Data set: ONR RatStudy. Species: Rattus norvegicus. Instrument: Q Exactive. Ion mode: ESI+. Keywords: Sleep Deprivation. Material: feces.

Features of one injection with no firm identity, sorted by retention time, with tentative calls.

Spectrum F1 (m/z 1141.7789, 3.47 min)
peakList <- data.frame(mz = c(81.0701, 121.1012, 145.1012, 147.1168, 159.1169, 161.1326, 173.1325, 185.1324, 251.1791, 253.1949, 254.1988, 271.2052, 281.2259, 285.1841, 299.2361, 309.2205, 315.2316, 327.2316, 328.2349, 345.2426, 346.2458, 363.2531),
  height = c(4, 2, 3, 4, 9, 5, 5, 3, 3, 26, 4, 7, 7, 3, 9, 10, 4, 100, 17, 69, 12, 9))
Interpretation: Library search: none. Formula: undetermined. Low-mass fragments fit 161.1326 C12H17+, 159.1169 C12H15+.

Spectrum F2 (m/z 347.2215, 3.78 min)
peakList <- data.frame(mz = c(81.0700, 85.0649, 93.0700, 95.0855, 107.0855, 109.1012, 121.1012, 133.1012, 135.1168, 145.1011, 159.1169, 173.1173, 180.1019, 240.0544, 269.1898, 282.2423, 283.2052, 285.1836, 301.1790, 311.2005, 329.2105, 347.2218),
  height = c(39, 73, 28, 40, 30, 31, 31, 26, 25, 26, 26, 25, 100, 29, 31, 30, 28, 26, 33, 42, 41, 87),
  label = c("C6H9+", "C5H9O+", "C7H9+", "C7H11+", "C8H11+", "C8H13+", "C9H13+", "C10H13+", "C10H15+", "C11H13+", "C12H15+", "C9H17O3+", NA, NA, "C19H25O+ (C2H6O3 lost)", NA, "C20H27O+ (CH2O2 + H2O lost)", "C19H25O2+ (C2H6O2 lost)", "C19H25O3+ (C2H6O lost)", "C21H27O2+ (2 H2O lost)", "C21H29O3+ (H2O lost)", "precursor"))
Interpretation: The ion is C21H31O4+. Confidence 1.00.
Structure candidates, most likely first: Tetrahydrocortisone, CC12CCC(O)CC1CCC1C2C(=O)CC2(C)C1CCC2(O)C(=O)CO as [M+H-H2O]+ (0.28); CC(=O)C1CCC2C3=CC(=O)C4CC(O)C(O)CC4(C)C3CCC12C as [M+H]+ (0.21); 21-hydroxy-5beta-pregnane-3,11,20-trione, CC12CC(=O)C3C(CCC4CC(=O)CCC43C)C1CCC2C(=O)CO as [M+H]+ (0.07); CC(=O)C1CCC2C3CC(O)C4=CC(=O)CC(O)C4(C)C3CCC12C as [M+H]+ (0.04); CC(=O)C1CCC2C3CCC45OC4OC(=O)CCC5(C)C3CCC12C as [M+H]+ (0.03); none of these (0.37)

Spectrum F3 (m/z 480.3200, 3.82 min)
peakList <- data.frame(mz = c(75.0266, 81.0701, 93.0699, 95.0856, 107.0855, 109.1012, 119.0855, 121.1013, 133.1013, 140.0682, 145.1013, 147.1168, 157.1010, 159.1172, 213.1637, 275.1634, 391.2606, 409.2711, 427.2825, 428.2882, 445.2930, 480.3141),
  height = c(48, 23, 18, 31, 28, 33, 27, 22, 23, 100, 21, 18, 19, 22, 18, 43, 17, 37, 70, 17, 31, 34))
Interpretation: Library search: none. Formula: undetermined. Low-mass fragments fit 159.1172 C12H15+, 157.1010 C12H13+, 147.1168 C11H15+, 145.1013 C11H13+, 133.1013 C10H13+, 121.1013 C9H13+, 119.0855 C9H11+, 109.1012 C8H13+, 107.0855 C8H11+, 95.0856 C7H11+, 93.0699 C7H9+, 81.0701 C6H9+.

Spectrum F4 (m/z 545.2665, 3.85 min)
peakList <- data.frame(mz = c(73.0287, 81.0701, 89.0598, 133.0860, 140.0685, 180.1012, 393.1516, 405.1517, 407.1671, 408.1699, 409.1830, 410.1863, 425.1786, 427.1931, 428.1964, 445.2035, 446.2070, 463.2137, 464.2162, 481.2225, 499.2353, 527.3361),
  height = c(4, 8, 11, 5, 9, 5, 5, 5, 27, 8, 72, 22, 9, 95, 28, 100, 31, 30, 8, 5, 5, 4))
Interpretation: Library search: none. Formula: undetermined. Low-mass fragments fit 89.0598 C4H9O2+, 81.0701 C6H9+.

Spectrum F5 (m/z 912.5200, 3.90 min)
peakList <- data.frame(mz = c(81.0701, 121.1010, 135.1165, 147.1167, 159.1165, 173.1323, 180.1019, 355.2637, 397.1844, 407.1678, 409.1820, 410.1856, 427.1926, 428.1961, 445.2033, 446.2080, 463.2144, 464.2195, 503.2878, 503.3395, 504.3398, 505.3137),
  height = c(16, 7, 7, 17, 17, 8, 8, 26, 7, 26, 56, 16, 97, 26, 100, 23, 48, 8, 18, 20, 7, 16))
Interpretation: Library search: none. Formula: undetermined. Low-mass fragments fit 173.1323 C13H17+, 159.1165 C12H15+, 147.1167 C11H15+, 135.1165 C10H15+, 121.1010 C9H13+, 81.0701 C6H9+.

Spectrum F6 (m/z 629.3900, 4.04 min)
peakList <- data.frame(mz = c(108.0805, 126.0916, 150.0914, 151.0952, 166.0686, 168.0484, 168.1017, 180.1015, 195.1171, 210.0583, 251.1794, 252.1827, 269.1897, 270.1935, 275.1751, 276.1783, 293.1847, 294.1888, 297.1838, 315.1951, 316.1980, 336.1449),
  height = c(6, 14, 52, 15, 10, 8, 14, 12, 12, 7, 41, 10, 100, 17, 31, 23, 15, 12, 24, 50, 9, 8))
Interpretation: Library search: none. Formula: undetermined. Low-mass fragments fit 126.0916 C7H12NO+, 108.0805 C7H10N+.

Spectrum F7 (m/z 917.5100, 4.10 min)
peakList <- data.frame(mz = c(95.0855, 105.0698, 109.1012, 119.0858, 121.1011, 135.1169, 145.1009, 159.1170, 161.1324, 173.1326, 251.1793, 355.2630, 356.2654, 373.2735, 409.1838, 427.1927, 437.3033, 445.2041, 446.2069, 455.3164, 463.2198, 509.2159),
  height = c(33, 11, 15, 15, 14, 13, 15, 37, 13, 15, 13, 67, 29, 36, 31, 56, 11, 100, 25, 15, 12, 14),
  label = c("C7H11+", "C8H9+", "C8H13+", "C9H11+", "C9H13+", "C10H15+", "C11H13+", "C12H15+", "C12H17+", "C13H17+", "C19H23+", "C24H35O2+", NA, "C24H37O3+", "C21H29O8+", "C28H27O4+", "C29H41O3+", NA, NA, "C29H43O4+", "C21H35O11+", NA))
Interpretation: Ion formula probably C46H77O18+. Confidence 0.83.

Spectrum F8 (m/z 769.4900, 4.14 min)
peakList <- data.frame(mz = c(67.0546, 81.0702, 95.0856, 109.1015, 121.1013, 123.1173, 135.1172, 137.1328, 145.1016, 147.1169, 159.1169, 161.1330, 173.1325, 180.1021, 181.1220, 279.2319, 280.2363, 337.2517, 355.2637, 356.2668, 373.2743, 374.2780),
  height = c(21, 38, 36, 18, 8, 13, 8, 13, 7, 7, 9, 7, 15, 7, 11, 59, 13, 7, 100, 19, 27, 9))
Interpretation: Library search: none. Formula: undetermined. Low-mass fragments fit 173.1325 C13H17+, 161.1330 C12H17+, 159.1169 C12H15+, 147.1169 C11H15+, 145.1016 C11H13+, 137.1328 C10H17+, 135.1172 C10H15+, 123.1173 C9H15+, 121.1013 C9H13+, 109.1015 C8H13+, 95.0856 C7H11+, 81.0702 C6H9+, 67.0546 C5H7+.
